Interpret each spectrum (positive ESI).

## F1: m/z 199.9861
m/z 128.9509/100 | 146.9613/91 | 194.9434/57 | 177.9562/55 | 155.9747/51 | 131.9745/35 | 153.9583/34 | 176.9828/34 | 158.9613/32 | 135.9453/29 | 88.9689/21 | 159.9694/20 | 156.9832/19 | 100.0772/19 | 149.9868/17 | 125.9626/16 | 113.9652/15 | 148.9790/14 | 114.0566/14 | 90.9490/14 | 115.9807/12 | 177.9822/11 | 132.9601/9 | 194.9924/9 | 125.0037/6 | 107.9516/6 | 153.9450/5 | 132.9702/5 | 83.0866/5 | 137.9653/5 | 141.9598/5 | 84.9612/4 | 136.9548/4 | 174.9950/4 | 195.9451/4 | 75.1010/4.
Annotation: Reads as inorganic or metal-containing ion. Estimated probability 0.80. RT = 11.6 min

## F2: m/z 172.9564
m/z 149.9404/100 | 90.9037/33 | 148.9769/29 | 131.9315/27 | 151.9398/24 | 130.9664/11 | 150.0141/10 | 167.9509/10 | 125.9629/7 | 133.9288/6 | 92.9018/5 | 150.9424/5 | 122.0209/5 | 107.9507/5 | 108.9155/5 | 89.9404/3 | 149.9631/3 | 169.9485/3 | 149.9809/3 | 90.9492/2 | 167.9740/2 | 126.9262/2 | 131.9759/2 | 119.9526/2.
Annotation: Reads as inorganic or metal-containing ion. Estimated probability 0.80. RT = 11.6 min

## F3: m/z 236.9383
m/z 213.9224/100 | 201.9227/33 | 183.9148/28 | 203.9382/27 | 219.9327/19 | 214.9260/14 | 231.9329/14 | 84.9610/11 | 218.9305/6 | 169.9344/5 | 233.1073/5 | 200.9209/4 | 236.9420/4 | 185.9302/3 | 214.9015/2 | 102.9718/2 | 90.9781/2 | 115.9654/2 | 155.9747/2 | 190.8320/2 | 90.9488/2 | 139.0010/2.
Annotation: Reads as inorganic or metal-containing ion. Estimated probability 0.80. RT = 11.6 min

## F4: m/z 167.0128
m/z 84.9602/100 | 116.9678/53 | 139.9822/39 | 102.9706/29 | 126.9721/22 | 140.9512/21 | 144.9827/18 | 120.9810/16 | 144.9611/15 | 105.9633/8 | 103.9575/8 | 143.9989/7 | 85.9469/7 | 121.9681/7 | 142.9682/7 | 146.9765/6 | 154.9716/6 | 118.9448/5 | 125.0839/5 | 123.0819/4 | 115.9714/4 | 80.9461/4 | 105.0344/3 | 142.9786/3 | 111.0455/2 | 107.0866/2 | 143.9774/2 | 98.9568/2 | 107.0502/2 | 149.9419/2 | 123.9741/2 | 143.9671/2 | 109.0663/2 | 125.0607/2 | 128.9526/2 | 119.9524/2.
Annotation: Reads as inorganic or metal-containing ion. Estimated probability 0.80. RT = 11.6 min

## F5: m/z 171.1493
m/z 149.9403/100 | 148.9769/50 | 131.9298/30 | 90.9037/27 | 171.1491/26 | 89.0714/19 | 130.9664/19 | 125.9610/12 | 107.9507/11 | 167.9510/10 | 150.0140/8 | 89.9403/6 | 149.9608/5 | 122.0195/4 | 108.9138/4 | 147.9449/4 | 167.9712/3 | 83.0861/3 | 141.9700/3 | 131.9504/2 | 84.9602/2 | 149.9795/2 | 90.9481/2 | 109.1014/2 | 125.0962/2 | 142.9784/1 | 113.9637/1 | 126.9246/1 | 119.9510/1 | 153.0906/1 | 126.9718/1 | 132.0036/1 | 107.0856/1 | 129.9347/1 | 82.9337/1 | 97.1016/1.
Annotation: Best ion formula, uncertain: C9H19N2O+. The call may need more than this one scan. Much of the strong signal is not assigned to this ion. RT = 11.6 min

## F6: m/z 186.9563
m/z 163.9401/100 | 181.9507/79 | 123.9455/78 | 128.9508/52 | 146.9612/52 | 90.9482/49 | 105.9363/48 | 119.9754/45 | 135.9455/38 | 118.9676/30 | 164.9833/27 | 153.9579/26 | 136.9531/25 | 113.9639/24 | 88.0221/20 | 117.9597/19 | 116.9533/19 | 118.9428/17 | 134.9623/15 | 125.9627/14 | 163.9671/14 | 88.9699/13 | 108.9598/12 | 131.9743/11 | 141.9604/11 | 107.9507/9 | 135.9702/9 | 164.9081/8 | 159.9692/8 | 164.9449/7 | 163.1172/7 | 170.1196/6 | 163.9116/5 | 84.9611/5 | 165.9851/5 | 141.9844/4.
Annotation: Reads as inorganic or metal-containing ion. Estimated probability 0.80. RT = 11.7 min

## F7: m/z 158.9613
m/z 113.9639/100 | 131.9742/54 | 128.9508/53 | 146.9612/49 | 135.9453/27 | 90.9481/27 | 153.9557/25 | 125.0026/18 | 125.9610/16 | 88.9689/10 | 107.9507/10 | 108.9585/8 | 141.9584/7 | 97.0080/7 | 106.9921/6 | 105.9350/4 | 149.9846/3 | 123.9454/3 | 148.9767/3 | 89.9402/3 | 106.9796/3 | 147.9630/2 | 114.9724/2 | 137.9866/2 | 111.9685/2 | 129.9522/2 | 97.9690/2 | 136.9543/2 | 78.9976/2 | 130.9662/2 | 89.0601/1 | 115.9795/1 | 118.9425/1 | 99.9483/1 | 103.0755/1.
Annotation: Reads as inorganic or metal-containing ion. Estimated probability 0.80. RT = 11.7 min

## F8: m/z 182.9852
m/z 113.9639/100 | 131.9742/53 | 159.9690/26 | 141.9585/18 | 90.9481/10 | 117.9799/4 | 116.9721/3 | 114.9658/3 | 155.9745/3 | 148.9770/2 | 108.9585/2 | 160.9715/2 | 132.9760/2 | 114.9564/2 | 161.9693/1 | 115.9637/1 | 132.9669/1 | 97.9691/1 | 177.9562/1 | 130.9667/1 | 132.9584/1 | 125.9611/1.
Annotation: Reads as inorganic or metal-containing ion. Estimated probability 0.80. RT = 11.7 min

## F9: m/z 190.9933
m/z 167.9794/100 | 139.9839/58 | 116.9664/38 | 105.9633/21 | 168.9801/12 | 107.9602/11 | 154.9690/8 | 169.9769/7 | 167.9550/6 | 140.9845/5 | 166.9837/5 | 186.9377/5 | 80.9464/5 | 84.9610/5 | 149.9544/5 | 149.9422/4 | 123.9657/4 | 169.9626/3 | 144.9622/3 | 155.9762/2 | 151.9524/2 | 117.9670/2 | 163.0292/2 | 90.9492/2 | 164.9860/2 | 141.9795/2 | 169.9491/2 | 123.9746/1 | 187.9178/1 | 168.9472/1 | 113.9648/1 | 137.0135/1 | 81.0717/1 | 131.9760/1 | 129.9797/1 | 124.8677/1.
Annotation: Reads as inorganic or metal-containing ion. Estimated probability 0.80. RT = 11.7 min

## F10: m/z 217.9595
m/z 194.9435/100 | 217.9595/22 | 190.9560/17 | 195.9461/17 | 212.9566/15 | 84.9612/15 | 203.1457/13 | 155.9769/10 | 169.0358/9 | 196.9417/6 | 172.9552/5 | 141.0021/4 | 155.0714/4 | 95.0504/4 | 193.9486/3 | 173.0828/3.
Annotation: Reads as inorganic or metal-containing ion. Estimated probability 0.80. RT = 11.7 min

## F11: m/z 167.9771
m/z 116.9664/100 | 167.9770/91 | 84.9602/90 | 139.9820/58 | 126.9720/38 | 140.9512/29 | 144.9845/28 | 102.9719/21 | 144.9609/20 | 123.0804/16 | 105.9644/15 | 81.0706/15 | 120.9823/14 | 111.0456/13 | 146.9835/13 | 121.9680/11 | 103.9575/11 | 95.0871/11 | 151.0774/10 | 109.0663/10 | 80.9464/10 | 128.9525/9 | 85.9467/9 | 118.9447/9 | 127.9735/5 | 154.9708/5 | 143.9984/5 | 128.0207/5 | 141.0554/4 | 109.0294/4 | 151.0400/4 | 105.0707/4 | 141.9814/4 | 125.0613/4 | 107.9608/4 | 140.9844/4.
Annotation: Reads as inorganic or metal-containing ion. Estimated probability 0.80. RT = 11.7 min

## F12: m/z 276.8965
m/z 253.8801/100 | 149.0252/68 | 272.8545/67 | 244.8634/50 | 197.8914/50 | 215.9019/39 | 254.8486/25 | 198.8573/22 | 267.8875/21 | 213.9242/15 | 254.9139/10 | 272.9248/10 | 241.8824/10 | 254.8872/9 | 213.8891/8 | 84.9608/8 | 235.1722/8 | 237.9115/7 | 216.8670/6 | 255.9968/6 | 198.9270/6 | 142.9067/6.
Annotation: Reads as inorganic or metal-containing ion. Estimated probability 0.80. RT = 11.7 min

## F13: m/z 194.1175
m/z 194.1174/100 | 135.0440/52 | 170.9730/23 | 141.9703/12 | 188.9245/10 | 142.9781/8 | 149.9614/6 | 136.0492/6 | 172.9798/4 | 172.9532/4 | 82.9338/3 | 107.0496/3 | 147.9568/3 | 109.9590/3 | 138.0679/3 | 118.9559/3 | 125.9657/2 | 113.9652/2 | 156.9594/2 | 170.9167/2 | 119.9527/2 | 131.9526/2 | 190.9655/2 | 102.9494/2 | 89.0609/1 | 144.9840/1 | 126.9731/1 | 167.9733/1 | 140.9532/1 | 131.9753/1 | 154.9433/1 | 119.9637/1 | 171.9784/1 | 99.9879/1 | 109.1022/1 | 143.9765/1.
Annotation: The ion is C11H16NO2+. RT = 11.7 min

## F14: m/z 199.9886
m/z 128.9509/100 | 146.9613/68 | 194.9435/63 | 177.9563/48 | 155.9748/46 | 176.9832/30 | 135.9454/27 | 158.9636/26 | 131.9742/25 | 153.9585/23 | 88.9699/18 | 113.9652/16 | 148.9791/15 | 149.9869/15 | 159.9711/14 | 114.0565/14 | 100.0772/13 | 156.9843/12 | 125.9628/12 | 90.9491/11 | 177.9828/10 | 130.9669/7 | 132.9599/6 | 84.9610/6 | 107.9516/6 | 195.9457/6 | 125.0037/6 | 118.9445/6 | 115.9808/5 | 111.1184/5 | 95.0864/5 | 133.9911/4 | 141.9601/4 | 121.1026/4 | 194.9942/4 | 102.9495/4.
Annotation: Reads as inorganic or metal-containing ion. Estimated probability 0.80. RT = 11.7 min

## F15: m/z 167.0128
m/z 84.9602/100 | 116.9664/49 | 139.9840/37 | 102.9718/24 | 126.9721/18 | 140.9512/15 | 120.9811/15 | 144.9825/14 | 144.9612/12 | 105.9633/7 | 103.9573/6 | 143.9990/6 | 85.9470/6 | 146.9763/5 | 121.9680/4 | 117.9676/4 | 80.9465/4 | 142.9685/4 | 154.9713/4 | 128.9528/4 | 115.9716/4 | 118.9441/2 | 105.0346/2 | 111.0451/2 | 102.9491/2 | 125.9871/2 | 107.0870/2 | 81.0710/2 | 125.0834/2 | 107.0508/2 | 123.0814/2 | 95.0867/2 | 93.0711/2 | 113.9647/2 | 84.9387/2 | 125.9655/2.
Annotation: Reads as inorganic or metal-containing ion. Estimated probability 0.80. RT = 11.7 min

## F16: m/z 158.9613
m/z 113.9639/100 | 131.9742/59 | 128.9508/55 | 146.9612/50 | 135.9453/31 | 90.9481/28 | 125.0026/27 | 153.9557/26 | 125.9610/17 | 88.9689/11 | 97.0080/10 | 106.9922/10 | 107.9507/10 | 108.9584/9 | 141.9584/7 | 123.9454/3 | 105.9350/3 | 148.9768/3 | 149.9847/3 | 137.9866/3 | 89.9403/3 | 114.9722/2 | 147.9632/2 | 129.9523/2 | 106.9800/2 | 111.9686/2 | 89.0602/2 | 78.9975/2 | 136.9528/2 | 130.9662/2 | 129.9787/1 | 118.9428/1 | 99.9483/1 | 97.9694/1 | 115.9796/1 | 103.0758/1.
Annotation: Reads as inorganic or metal-containing ion. Estimated probability 0.80. RT = 11.7 min

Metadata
Acquired on: Q Exactive
Preparation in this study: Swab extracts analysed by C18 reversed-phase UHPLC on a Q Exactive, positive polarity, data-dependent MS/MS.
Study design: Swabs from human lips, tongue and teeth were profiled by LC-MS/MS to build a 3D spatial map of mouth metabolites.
Run type: standard
Method: C18 RP-UHPLC, Q Exactive, positive mode
Dataset: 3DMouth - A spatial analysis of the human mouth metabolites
